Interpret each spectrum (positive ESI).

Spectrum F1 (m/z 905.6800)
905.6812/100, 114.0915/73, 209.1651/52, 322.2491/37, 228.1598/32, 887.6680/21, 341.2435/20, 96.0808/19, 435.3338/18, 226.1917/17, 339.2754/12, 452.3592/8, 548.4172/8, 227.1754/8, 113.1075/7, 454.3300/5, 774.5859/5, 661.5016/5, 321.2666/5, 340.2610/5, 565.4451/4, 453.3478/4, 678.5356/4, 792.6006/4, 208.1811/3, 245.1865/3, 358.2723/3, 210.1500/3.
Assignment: Tentative composition C48H89N8O8+. Another ion of the same compound would help confirm this. Estimated probability 0.62. RT 5.6 min.
Annotated peaks: 905.6812 C48H89N8O8+ (precursor); 887.6680 C48H87N8O7+; 792.6006 C47H78N5O5+; 678.5356 C34H72N5O8+; 661.5016 C36H65N6O5+; 454.3300 C25H40N7O+; 453.3478 C29H45N2O2+; 358.2723 C19H32N7+; 341.2435 C18H33N2O4+; 339.2754 C18H35N4O2+; 322.2491 C18H32N3O2+; 245.1865 C12H25N2O3+; 228.1598 C12H22NO3+; 227.1754 C12H23N2O2+; 226.1917 C12H24N3O+; 209.1651 C12H21N2O+; 208.1811 C12H22N3+; 114.0915 C6H12NO+; 113.1075 C6H13N2+; 96.0808 C6H10N+

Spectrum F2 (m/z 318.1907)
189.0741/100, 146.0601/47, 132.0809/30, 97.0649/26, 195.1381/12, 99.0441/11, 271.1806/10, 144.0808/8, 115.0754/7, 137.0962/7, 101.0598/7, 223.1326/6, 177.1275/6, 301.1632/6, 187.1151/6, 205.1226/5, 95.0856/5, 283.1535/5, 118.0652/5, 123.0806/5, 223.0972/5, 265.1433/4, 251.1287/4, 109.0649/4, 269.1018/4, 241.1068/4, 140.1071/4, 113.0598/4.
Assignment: Tentative composition C15H28NO6+. Another ion of the same compound would help confirm this. Estimated probability 0.60. RT 6.3 min.
Annotated peaks: 283.1535 C15H23O5+; 265.1433 C15H21O4+; 251.1287 C14H19O4+; 241.1068 C12H17O5+; 223.1326 C13H19O3+; 223.0972 C12H15O4+; 205.1226 C13H17O2+; 195.1381 C12H19O2+; 177.1275 C12H17O+; 146.0601 C9H8NO+; 144.0808 C10H10N+; 137.0962 C9H13O+; 132.0809 C9H10N+; 123.0806 C8H11O+; 118.0652 C8H8N+; 115.0754 C6H11O2+; 109.0649 C7H9O+; 101.0598 C5H9O2+; 99.0441 C5H7O2+; 97.0649 C6H9O+; 95.0856 C7H11+

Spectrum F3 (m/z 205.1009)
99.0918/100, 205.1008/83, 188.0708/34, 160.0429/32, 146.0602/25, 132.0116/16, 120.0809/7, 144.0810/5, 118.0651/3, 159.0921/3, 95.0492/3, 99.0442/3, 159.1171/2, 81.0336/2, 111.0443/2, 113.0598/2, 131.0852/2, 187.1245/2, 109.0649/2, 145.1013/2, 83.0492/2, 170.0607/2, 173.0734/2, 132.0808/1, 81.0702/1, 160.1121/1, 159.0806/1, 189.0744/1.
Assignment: Precursor loses C2H7N to 160.0429. Small ions: 99.0918 C5H11N2+. No confident formula. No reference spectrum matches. RT 2.5 min.

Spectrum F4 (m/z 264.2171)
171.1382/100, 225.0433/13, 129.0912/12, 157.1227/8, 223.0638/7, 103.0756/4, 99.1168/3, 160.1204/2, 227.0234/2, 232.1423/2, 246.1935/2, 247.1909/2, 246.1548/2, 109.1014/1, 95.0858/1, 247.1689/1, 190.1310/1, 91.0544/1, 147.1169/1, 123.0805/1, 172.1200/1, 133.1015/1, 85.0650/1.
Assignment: Tentative composition C13H30NO4+. Estimated probability 0.68. RT 10.1 min.
Chance of each structure for C13H26O4 [M+NH4]+: 0.17 2-(2-methoxyethoxy)ethyl octanoate, CCCCCCCC(=O)OCCOCCOC; 0.83 something else
Annotated peaks: 171.1382 C10H19O2+; 129.0912 C7H13O2+; 103.0756 C5H11O2+

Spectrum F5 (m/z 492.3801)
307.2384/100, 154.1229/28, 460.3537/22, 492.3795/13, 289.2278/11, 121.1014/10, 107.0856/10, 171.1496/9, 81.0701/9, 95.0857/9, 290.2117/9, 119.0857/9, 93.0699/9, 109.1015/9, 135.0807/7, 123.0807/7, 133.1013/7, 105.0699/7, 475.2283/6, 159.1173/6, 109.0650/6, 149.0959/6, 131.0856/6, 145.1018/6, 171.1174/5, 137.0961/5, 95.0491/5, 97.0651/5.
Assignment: Likely formula C28H49N3O4 ([M+H]+, ion C28H50N3O4+). Estimated probability 0.85. RT 9.1 min.
Annotated peaks: 492.3795 C28H50N3O4+ (precursor); 460.3537 C27H46N3O3+; 307.2384 C18H31N2O2+; 290.2117 C18H28NO2+; 289.2278 C18H29N2O+; 171.1496 C9H19N2O+; 171.1174 C13H15+; 159.1173 C12H15+; 154.1229 C9H16NO+; 149.0959 C10H13O+; 145.1018 C11H13+; 137.0961 C9H13O+; 135.0807 C9H11O+; 133.1013 C10H13+; 131.0856 C10H11+; 123.0807 C8H11O+; 121.1014 C9H13+; 119.0857 C9H11+; 109.1015 C8H13+; 109.0650 C7H9O+; 107.0856 C8H11+; 105.0699 C8H9+; 97.0651 C6H9O+; 95.0857 C7H11+; 95.0491 C6H7O+; 93.0699 C7H9+; 81.0701 C6H9+

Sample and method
Source given for the study: environmental samples
Instrument: Q Exactive
Study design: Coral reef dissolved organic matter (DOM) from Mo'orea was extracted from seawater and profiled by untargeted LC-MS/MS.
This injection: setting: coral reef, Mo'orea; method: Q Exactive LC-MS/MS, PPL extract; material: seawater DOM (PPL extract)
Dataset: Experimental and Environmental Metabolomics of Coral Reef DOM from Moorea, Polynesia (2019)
